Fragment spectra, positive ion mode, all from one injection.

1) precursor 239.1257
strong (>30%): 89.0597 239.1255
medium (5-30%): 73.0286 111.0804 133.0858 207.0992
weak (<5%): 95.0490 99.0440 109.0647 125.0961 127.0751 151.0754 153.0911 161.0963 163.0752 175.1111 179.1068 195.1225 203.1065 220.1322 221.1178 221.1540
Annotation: Ion formula probably C11H20NaO4+. This scan alone may not settle the call. Estimated probability 0.71. Retention 1.9 min.
Peak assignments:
  73.0286 = C3H5O2+ (C8H15NaO2 lost)
  89.0597 = C4H9O2+ (C7H11NaO2 lost)
  95.0490 = C6H7O+ (C5H13NaO3 lost)
  99.0440 = C5H7O2+ (C6H13NaO2 lost)
  109.0647 = C7H9O+ (C4H11NaO3 lost)
  111.0804 = C7H11O+ (C4H9NaO3 lost)
  125.0961 = C8H13O+ (C3H7NaO3 lost)
  127.0751 = C7H11O2+ (C4H9NaO2 lost)
  133.0858 = C6H13O3+ (C5H7NaO lost)
  151.0754 = C9H11O2+ (C2H9NaO2 lost)
  153.0911 = C9H13O2+ (C2H7NaO2 lost)
  161.0963 = C11H13O+ (H7NaO3 lost)
  179.1068 = C11H15O2+ (H5NaO2 lost)
  207.0992 = C10H16NaO3+ (CH4O lost)
  239.1255 = precursor

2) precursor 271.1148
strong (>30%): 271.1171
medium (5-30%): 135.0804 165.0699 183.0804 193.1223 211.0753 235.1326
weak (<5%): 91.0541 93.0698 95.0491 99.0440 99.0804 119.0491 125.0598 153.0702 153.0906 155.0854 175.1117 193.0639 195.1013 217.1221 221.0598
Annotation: Fragments with one fitting formula: 155.0854 C12H11+, 135.0804 C9H11O+, 99.0804 C6H11O+, 99.0440 C5H7O2+, 95.0491 C6H7O+, 93.0698 C7H9+, 91.0541 C7H7+. Retention 2.0 min.

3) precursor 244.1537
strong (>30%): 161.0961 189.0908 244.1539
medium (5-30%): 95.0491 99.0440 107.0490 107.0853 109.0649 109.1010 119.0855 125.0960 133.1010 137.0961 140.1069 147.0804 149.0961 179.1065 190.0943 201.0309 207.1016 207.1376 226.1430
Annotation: Ion formula probably C12H22NO4+. Estimated probability 0.83. Retention 2.0 min.
Peak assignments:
  95.0491 = C6H7O+ (C6H15NO3 lost)
  99.0440 = C5H7O2+ (C7H15NO2 lost)
  107.0490 = C7H7O+ (C5H15NO3 lost)
  107.0853 = C8H11+ (C4H11NO4 lost)
  109.0649 = C7H9O+ (C5H13NO3 lost)
  109.1010 = C8H13+ (C4H9NO4 lost)
  119.0855 = C9H11+ (C3H11NO4 lost)
  125.0960 = C8H13O+ (C4H9NO3 lost)
  133.1010 = C10H13+ (C2H9NO4 lost)
  137.0961 = C9H13O+ (C3H9NO3 lost)
  140.1069 = C8H14NO+ (C4H8O3 lost)
  147.0804 = C10H11O+ (C2H11NO3 lost)
  149.0961 = C10H13O+ (C2H9NO3 lost)
  161.0961 = C11H13O+ (CH9NO3 lost)
  179.1065 = C11H15O2+ (CH7NO2 lost)
  226.1430 = C12H20NO3+ (H2O lost)
  244.1539 = precursor

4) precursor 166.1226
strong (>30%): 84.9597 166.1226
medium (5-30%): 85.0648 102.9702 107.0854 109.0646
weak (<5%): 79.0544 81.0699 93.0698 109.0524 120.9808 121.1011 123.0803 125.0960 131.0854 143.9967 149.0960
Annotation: Composition C10H16NO+; not identified further. Retention 2.0 min.

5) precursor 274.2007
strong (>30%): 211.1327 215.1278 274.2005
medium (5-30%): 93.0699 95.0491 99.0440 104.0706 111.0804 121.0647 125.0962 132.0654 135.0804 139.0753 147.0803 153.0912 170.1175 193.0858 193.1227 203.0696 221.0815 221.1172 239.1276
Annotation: Ion formula probably C14H28NO4+. Estimated probability 0.60. Retention 2.0 min.
Possible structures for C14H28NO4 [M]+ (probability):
  2-(8-methoxy-8-oxooctanoyl)oxyethyl-trimethylazanium, COC(=O)CCCCCCC(=O)OCC[N+](C)(C)C, p=0.20
  other, p=0.80
Peak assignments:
  93.0699 = C7H9+ (C7H19NO4 lost)
  95.0491 = C6H7O+ (C8H21NO3 lost)
  99.0440 = C5H7O2+ (C9H21NO2 lost)
  104.0706 = C4H10NO2+ (C10H18O2 lost)
  111.0804 = C7H11O+ (C7H17NO3 lost)
  121.0647 = C8H9O+ (C6H19NO3 lost)
  125.0962 = C8H13O+ (C6H15NO3 lost)
  132.0654 = C5H10NO3+ (C9H18O lost)
  135.0804 = C9H11O+ (C5H17NO3 lost)
  139.0753 = C8H11O2+ (C6H17NO2 lost)
  147.0803 = C10H11O+ (C4H17NO3 lost)
  170.1175 = C9H16NO2+ (C5H12O2 lost)
  193.1227 = C12H17O2+ (C2H11NO2 lost)
  211.1327 = C12H19O3+ (C2H9NO lost)
  215.1278 = C11H19O4+ (C3H9N lost)
  274.2005 = precursor

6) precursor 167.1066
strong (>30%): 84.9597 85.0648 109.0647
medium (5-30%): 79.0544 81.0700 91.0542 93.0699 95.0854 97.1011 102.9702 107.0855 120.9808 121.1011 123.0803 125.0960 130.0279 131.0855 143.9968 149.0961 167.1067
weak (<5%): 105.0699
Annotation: C10H15O2+; most likely C10H14O2 as [M+H]+. No structure assigned. Estimated probability 0.83. Retention 2.0 min.
Peak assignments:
  79.0544 = C6H7+ (C4H8O2 lost)
  81.0700 = C6H9+ (C4H6O2 lost)
  85.0648 = C5H9O+ (C5H6O lost)
  91.0542 = C7H7+ (C3H8O2 lost)
  93.0699 = C7H9+ (C3H6O2 lost)
  95.0854 = C7H11+ (C3H4O2 lost)
  97.1011 = C7H13+ (C3H2O2 lost)
  105.0699 = C8H9+ (C2H6O2 lost)
  107.0855 = C8H11+ (C2H4O2 lost)
  109.0647 = C7H9O+ (C3H6O lost)
  121.1011 = C9H13+ (CH2O2 lost)
  123.0803 = C8H11O+ (C2H4O lost)
  125.0960 = C8H13O+ (C2H2O lost)
  131.0855 = C10H11+ (2 H2O lost)
  149.0961 = C10H13O+ (H2O lost)
  167.1067 = precursor

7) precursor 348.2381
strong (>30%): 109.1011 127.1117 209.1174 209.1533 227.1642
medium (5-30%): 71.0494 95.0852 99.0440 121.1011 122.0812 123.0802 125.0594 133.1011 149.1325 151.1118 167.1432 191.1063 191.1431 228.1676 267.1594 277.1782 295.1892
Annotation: Ion formula probably C17H34NO6+. Estimated probability 0.63. Retention 2.0 min.
Peak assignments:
  71.0494 = C4H7O+
  95.0852 = C7H11+
  99.0440 = C5H7O2+
  109.1011 = C8H13+
  121.1011 = C9H13+
  123.0802 = C8H11O+
  125.0594 = C7H9O2+
  127.1117 = C8H15O+
  133.1011 = C10H13+
  149.1325 = C11H17+ (C6H17NO6 lost)
  151.1118 = C10H15O+ (C7H19NO5 lost)
  167.1432 = C11H19O+ (C6H15NO5 lost)
  191.1063 = C12H15O2+ (C5H19NO4 lost)
  191.1431 = C13H19O+ (C4H15NO5 lost)
  227.1642 = C13H23O3+ (C4H11NO3 lost)
  267.1594 = C15H23O4+ (C2H11NO2 lost)
  295.1892 = C17H27O4+ (2 H2O + NH3 lost)

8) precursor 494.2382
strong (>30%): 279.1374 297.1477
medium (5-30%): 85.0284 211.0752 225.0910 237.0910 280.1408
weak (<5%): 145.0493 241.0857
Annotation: C25H36NO9+; most likely C25H32O9 as [M+NH4]+. No structure assigned. Some main peaks are unassigned, so the spectrum may be mixed. Retention 2.0 min.

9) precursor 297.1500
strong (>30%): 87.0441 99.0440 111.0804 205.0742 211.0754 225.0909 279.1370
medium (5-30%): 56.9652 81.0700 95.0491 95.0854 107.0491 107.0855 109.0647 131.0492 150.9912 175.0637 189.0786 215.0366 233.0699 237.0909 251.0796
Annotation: C19H21O3+; most likely C19H20O3 as [M+H]+. No structure assigned. Estimated probability 0.89. Retention 2.0 min.
Peak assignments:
  81.0700 = C6H9+
  87.0441 = C4H7O2+
  95.0491 = C6H7O+
  95.0854 = C7H11+
  99.0440 = C5H7O2+ (C14H14O lost)
  107.0491 = C7H7O+ (C12H14O2 lost)
  107.0855 = C8H11+ (C11H10O3 lost)
  109.0647 = C7H9O+ (C12H12O2 lost)
  111.0804 = C7H11O+ (C12H10O2 lost)
  131.0492 = C9H7O+ (C10H14O2 lost)
  211.0754 = C14H11O2+ (C5H10O lost)
  225.0909 = C15H13O2+ (C4H8O lost)
  237.0909 = C16H13O2+ (C3H8O lost)
  279.1370 = C19H19O2+ (H2O lost)

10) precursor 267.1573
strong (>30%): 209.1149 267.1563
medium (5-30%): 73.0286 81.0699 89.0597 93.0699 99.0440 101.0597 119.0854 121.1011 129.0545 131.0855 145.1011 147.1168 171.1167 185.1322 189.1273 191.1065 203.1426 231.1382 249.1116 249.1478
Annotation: Ion formula probably C13H24NaO4+. This scan alone may not settle the call. Estimated probability 0.73. Retention 2.1 min.
Peak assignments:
  73.0286 = C3H5O2+ (C10H19NaO2 lost)
  81.0699 = C6H9+ (C7H15NaO4 lost)
  89.0597 = C4H9O2+ (C9H15NaO2 lost)
  93.0699 = C7H9+ (C6H15NaO4 lost)
  99.0440 = C5H7O2+ (C8H17NaO2 lost)
  101.0597 = C5H9O2+ (C8H15NaO2 lost)
  119.0854 = C9H11+ (C4H13NaO4 lost)
  121.1011 = C9H13+ (C4H11NaO4 lost)
  129.0545 = C6H9O3+ (C7H15NaO lost)
  131.0855 = C10H11+ (C3H13NaO4 lost)
  145.1011 = C11H13+ (C2H11NaO4 lost)
  147.1168 = C11H15+ (C2H9NaO4 lost)
  171.1167 = C13H15+ (H9NaO4 lost)
  189.1273 = C13H17O+ (H7NaO3 lost)
  209.1149 = C10H18NaO3+ (C3H6O lost)
  267.1563 = precursor

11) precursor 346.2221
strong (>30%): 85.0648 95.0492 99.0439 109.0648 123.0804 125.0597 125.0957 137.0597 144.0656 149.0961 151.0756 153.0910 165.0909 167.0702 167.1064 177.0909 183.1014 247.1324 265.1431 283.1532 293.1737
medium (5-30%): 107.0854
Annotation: Ion formula probably C17H32NO6+. This scan alone may not settle the call. Estimated probability 0.79. Retention 2.1 min.
Peak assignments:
  85.0648 = C5H9O+
  95.0492 = C6H7O+
  99.0439 = C5H7O2+
  107.0854 = C8H11+
  109.0648 = C7H9O+
  123.0804 = C8H11O+
  125.0597 = C7H9O2+
  125.0957 = C8H13O+
  137.0597 = C8H9O2+
  149.0961 = C10H13O+ (C7H19NO5 lost)
  151.0756 = C9H11O2+ (C8H21NO4 lost)
  153.0910 = C9H13O2+ (C8H19NO4 lost)
  165.0909 = C10H13O2+ (C7H19NO4 lost)
  167.0702 = C9H11O3+ (C8H21NO3 lost)
  167.1064 = C10H15O2+ (C7H17NO4 lost)
  177.0909 = C11H13O2+ (C6H19NO4 lost)
  183.1014 = C10H15O3+ (C7H17NO3 lost)
  247.1324 = C15H19O3+ (C2H13NO3 lost)
  265.1431 = C15H21O4+ (C2H11NO2 lost)
  283.1532 = C15H23O5+ (C2H9NO lost)
  293.1737 = C17H25O4+ (2 H2O + NH3 lost)

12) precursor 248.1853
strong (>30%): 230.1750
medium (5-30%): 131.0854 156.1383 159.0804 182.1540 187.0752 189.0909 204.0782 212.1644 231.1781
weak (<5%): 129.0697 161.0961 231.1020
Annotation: Ion formula probably C12H26NO4+. Estimated probability 0.86. Retention 2.1 min.
Possible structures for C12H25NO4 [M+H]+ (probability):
  2-hexyl-6-(hydroxymethyl)piperidine-3,4,5-triol, CCCCCCC1NC(CO)C(O)C(O)C1O, p=0.19
  CCCCCCC(O)C1NC(CO)C(O)C1O, p=0.13
  1-hexyl-2-(hydroxymethyl)piperidine-3,4,5-triol, CCCCCCN1CC(O)C(O)C(O)C1CO, p=0.11
  other, p=0.57
Peak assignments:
  129.0697 = C10H9+ (C2H17NO4 lost)
  131.0854 = C10H11+ (C2H15NO4 lost)
  156.1383 = C9H18NO+ (C3H8O3 lost)
  182.1540 = C11H20NO+ (CH6O3 lost)
  212.1644 = C12H22NO2+ (2 H2O lost)
  230.1750 = C12H24NO3+ (H2O lost)

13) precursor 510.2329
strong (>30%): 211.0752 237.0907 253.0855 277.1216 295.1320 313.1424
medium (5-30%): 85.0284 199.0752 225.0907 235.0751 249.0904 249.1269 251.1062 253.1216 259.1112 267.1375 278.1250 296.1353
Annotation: C25H36NO10+; most likely C25H32O10 as [M+NH4]+. No structure assigned. Estimated probability 1.00. Retention 2.1 min.
Peak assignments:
  85.0284 = C4H5O2+
  199.0752 = C13H11O2+
  211.0752 = C14H11O2+
  225.0907 = C15H13O2+
  235.0751 = C16H11O2+
  237.0907 = C16H13O2+
  249.0904 = C17H13O2+
  249.1269 = C18H17O+
  251.1062 = C17H15O2+
  253.0855 = C16H13O3+
  253.1216 = C17H17O2+
  259.1112 = C19H15O+
  267.1375 = C18H19O2+
  277.1216 = C19H17O2+
  313.1424 = C19H21O4+ (C6H15NO6 lost)

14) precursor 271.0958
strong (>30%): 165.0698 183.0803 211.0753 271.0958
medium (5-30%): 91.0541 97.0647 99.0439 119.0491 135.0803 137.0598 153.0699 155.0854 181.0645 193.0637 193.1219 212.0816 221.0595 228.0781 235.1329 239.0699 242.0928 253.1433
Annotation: Tentatively COc1cc(C=Cc2ccc(O)c(C=O)c2)ccc1O or a related isomer (C16H14O4, [M+H]+). Class: Stilbenes. Estimated probability 0.50. Retention 2.1 min.
Possible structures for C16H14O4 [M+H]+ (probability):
  COc1cc(C=Cc2ccc(O)c(C=O)c2)ccc1O, p=0.12
  COc1cc(C=Cc2ccc(O)cc2)cc(C=O)c1O (in silico), p=0.05
  other, p=0.83
Peak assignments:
  91.0541 = C7H7+ (C9H8O4 lost)
  97.0647 = C6H9O+ (C10H6O3 lost)
  99.0439 = C5H7O2+ (C11H8O2 lost)
  119.0491 = C8H7O+ (C8H8O3 lost)
  135.0803 = C9H11O+ (C7H4O3 lost)
  137.0598 = C8H9O2+ (C8H6O2 lost)
  153.0699 = C12H9+ (C4H6O4 lost)
  155.0854 = C12H11+ (C4H4O4 lost)
  165.0698 = C13H9+ (C3H6O4 lost)
  181.0645 = C13H9O+ (C3H6O3 lost)
  183.0803 = C13H11O+ (C3H4O3 lost)
  211.0753 = C14H11O2+ (C2H4O2 lost)
  221.0595 = C15H9O2+ (CH6O2 lost)
  228.0781 = C14H12O3+•
  239.0699 = C15H11O3+ (CH4O lost)
  242.0928 = C15H14O3+•
  271.0958 = precursor

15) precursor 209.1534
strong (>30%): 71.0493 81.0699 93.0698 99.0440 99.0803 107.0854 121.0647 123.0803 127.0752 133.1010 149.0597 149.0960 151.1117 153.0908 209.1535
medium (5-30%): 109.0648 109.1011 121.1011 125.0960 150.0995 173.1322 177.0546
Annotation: C13H21O2+; most likely C13H20O2 as [M+H]+. No structure assigned. Estimated probability 0.77. Retention 2.1 min.
Possible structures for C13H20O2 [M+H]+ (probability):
  CC(=O)C=CC12OC1(C)CCCC2(C)C, p=0.05
  3,5,5-trimethyl-4-(3-oxobutyl)cyclohex-2-en-1-one, CC(=O)CCC1C(C)=CC(=O)CC1(C)C, p=0.05
  other, p=0.90
Peak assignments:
  71.0493 = C4H7O+ (C9H14O lost)
  81.0699 = C6H9+ (C7H12O2 lost)
  93.0698 = C7H9+ (C6H12O2 lost)
  99.0440 = C5H7O2+ (C8H14 lost)
  99.0803 = C6H11O+ (C7H10O lost)
  107.0854 = C8H11+ (C5H10O2 lost)
  109.0648 = C7H9O+ (C6H12O lost)
  109.1011 = C8H13+ (C5H8O2 lost)
  121.0647 = C8H9O+ (C5H12O lost)
  121.1011 = C9H13+ (C4H8O2 lost)
  123.0803 = C8H11O+ (C5H10O lost)
  125.0960 = C8H13O+ (C5H8O lost)
  127.0752 = C7H11O2+ (C6H10 lost)
  133.1010 = C10H13+ (C3H8O2 lost)
  149.0960 = C10H13O+ (C3H8O lost)
  151.1117 = C10H15O+ (C3H6O lost)
  153.0908 = C9H13O2+ (C4H8 lost)
  173.1322 = C13H17+ (2 H2O lost)
  209.1535 = precursor

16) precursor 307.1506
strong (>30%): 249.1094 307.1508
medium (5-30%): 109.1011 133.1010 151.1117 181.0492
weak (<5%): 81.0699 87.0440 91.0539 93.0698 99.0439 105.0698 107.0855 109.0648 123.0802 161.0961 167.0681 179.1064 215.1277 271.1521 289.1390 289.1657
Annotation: C15H24NaO5+; most likely C15H24O5 as [M+Na]+. No structure assigned. Estimated probability 0.80. Retention 2.2 min.
Peak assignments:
  81.0699 = C6H9+
  87.0440 = C4H7O2+
  91.0539 = C7H7+
  93.0698 = C7H9+
  99.0439 = C5H7O2+
  105.0698 = C8H9+
  107.0855 = C8H11+
  109.0648 = C7H9O+ (C8H15NaO4 lost)
  109.1011 = C8H13+ (C7H11NaO5 lost)
  123.0802 = C8H11O+ (C7H13NaO4 lost)
  133.1010 = C10H13+ (C5H11NaO5 lost)
  151.1117 = C10H15O+ (C5H9NaO4 lost)
  161.0961 = C11H13O+ (C4H11NaO4 lost)
  167.0681 = C7H12NaO3+ (C8H12O2 lost)
  179.1064 = C11H15O2+ (C4H9NaO3 lost)
  181.0492 = C9H9O4+ (C6H15NaO lost)
  215.1277 = C11H19O4+ (C4H5NaO lost)
  249.1094 = C12H18NaO4+ (C3H6O lost)
  307.1508 = precursor

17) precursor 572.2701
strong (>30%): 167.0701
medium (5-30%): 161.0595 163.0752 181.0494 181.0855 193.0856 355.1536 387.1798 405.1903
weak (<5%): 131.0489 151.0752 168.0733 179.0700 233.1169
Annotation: Tentatively Ssioriside, COc1cc(CC(CO)C(COC2OCC(O)C(O)C2O)Cc2cc(OC)c(O)c(OC)c2)cc(OC)c1O or a related isomer (C27H38O12, [M+NH4]+). Class: Lignan glycosides. Estimated probability 0.69. Retention 2.2 min.
Possible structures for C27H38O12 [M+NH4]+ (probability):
  Ssioriside, COc1cc(CC(CO)C(COC2OCC(O)C(O)C2O)Cc2cc(OC)c(O)c(OC)c2)cc(OC)c1O, p=0.69
  other, p=0.31
Peak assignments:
  131.0489 = C9H7O+
  151.0752 = C9H11O2+
  161.0595 = C10H9O2+
  163.0752 = C10H11O2+
  167.0701 = C9H11O3+
  179.0700 = C10H11O3+
  181.0494 = C9H9O4+
  181.0855 = C10H13O3+
  193.0856 = C11H13O3+
  233.1169 = C14H17O3+
  405.1903 = C22H29O7+ (C5H13NO5 lost)

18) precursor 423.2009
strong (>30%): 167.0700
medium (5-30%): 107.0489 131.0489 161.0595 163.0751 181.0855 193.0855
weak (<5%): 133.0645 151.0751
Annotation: [M+H]+ of C22H30O8; best candidate, uncertain: 5,5'-Dimethoxysecoisolariciresinol, COc1cc(CC(CO)C(CO)Cc2cc(OC)c(O)c(OC)c2)cc(OC)c1O. Class: Dibenzylbutane lignans. Estimated probability 0.56. Retention 2.2 min.
Possible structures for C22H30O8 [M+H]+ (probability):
  5,5'-Dimethoxysecoisolariciresinol, COc1cc(CC(CO)C(CO)Cc2cc(OC)c(O)c(OC)c2)cc(OC)c1O, p=0.56
  COc1cc(CC(O)C(O)CC(O)CCc2cc(OC)c(O)c(OC)c2)ccc1O, p=0.04
  other, p=0.40
Peak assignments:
  107.0489 = C7H7O+
  131.0489 = C9H7O+
  133.0645 = C9H9O+
  151.0751 = C9H11O2+
  161.0595 = C10H9O2+
  163.0751 = C10H11O2+
  167.0700 = C9H11O3+
  181.0855 = C10H13O3+
  193.0855 = C11H13O3+

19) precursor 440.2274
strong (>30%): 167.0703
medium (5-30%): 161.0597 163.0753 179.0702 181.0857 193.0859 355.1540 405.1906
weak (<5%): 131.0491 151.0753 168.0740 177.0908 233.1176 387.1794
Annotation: [M+NH4]+ of C22H30O8; best candidate, uncertain: 5,5'-Dimethoxysecoisolariciresinol, COc1cc(CC(CO)C(CO)Cc2cc(OC)c(O)c(OC)c2)cc(OC)c1O. Class: Dibenzylbutane lignans. Estimated probability 0.54. Retention 2.2 min.
Possible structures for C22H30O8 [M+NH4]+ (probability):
  5,5'-Dimethoxysecoisolariciresinol, COc1cc(CC(CO)C(CO)Cc2cc(OC)c(O)c(OC)c2)cc(OC)c1O, p=0.54
  other, p=0.46
Peak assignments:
  131.0491 = C9H7O+
  151.0753 = C9H11O2+
  161.0597 = C10H9O2+
  163.0753 = C10H11O2+
  167.0703 = C9H11O3+
  177.0908 = C11H13O2+
  179.0702 = C10H11O3+
  181.0857 = C10H13O3+
  193.0859 = C11H13O3+
  233.1176 = C14H17O3+
  355.1540 = C21H23O5+ (CH11NO3 lost)
  387.1794 = C22H27O6+ (2 H2O + NH3 lost)
  405.1906 = C22H29O7+ (H2O + NH3 lost)

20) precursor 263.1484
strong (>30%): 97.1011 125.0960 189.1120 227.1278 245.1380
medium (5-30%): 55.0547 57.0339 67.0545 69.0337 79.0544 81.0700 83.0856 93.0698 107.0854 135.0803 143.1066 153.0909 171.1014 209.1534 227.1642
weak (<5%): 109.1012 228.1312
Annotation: Probably MG 9:1;O2, C12H22O6, as [M+H]+. Estimated probability 0.78. Retention 2.2 min.
Peak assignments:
  55.0547 = C4H7+
  57.0339 = C3H5O+
  67.0545 = C5H7+ (C7H16O6 lost)
  69.0337 = C4H5O+ (C8H18O5 lost)
  79.0544 = C6H7+ (C6H16O6 lost)
  81.0700 = C6H9+ (C6H14O6 lost)
  83.0856 = C6H11+ (C6H12O6 lost)
  93.0698 = C7H9+ (C5H14O6 lost)
  97.1011 = C7H13+ (C5H10O6 lost)
  107.0854 = C8H11+ (C4H12O6 lost)
  109.1012 = C8H13+ (C4H10O6 lost)
  125.0960 = C8H13O+ (C4H10O5 lost)
  135.0803 = C9H11O+ (C3H12O5 lost)
  143.1066 = C8H15O2+ (C4H8O4 lost)
  153.0909 = C9H13O2+ (C3H10O4 lost)
  171.1014 = C9H15O3+ (C3H8O3 lost)
  189.1120 = C9H17O4+ (C3H6O2 lost)
  227.1278 = C12H19O4+ (2 H2O lost)
  245.1380 = C12H21O5+ (H2O lost)

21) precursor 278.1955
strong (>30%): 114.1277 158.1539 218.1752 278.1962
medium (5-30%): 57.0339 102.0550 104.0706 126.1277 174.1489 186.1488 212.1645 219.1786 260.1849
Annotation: Ion formula probably C13H28NO5+. This spectrum alone may not be enough to confirm it. Estimated probability 0.52. Retention 2.3 min.
Peak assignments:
  57.0339 = C3H5O+
  158.1539 = C9H20NO+ (C4H8O4 lost)
  174.1489 = C9H20NO2+ (C4H8O3 lost)
  186.1488 = C10H20NO2+ (C3H8O3 lost)
  212.1645 = C12H22NO2+ (CH6O3 lost)
  218.1752 = C11H24NO3+ (C2H4O2 lost)
  260.1849 = C13H26NO4+ (H2O lost)
  278.1962 = precursor

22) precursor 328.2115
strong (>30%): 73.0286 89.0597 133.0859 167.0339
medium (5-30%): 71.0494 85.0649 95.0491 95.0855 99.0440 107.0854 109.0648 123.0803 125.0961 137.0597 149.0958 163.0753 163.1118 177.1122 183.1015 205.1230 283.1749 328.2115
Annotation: Ion formula probably C17H30NO5+. Estimated probability 0.89. Retention 2.3 min.
Peak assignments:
  71.0494 = C4H7O+
  73.0286 = C3H5O2+
  85.0649 = C5H9O+
  95.0491 = C6H7O+
  95.0855 = C7H11+
  99.0440 = C5H7O2+
  107.0854 = C8H11+
  109.0648 = C7H9O+
  123.0803 = C8H11O+
  125.0961 = C8H13O+
  137.0597 = C8H9O2+ (C9H21NO3 lost)
  149.0958 = C10H13O+ (C7H17NO4 lost)
  163.0753 = C10H11O2+ (C7H19NO3 lost)
  163.1118 = C11H15O+ (C6H15NO4 lost)
  167.0339 = C8H7O4+ (C9H23NO lost)
  183.1015 = C10H15O3+ (C7H15NO2 lost)
  328.2115 = precursor

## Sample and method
Source given for the study: environmental samples
Acquired on: Q Exactive
Preparation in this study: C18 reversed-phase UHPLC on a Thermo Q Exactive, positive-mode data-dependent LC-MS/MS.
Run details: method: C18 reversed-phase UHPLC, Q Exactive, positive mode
Dataset: EMP 500 Metabolomics
